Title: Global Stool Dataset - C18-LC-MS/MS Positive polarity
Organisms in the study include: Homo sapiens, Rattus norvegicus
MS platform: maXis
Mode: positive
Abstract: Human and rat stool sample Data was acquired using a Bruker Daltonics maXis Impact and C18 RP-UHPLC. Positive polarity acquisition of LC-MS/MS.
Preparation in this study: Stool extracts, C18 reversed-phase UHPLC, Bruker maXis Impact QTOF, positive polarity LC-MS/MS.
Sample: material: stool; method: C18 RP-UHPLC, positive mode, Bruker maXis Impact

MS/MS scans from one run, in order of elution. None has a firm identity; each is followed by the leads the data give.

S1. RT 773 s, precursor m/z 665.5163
1) 253.104(65)
2) 271.277(66)
3) 301.155(67)
4) 312.288(172) C19H38NO2+
5) 313.296(88)
6) 506.487(122)
7) 524.497(999)
8) 525.500(607) C32H65N2O3+
9) 526.500(118)
10) 663.431(84)
-> C35H74N2O7P+; most likely C35H73N2O7P as [M+H]+. No structure assigned. Confidence 0.91.

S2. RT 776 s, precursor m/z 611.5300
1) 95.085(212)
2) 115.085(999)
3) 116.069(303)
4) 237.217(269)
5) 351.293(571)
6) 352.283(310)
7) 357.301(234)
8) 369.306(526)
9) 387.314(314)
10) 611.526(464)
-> Best ion formula, uncertain: C36H71N2O5+. This scan alone may not settle the call.

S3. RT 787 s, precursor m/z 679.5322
1) 138.055(66) C7H8NO2+
2) 252.263(109)
3) 264.261(92)
4) 312.283(178)
5) 522.514(63)
6) 536.507(91)
7) 538.516(999) C34H68NO3+
8) 539.515(383) C33H67N2O3+
9) 540.523(97)
10) 677.458(71)
-> A weak lead: PE-Cer 34:0;O3, C36H75N2O7P, [M+H]+. This scan alone may not settle the call. Confidence 0.50.
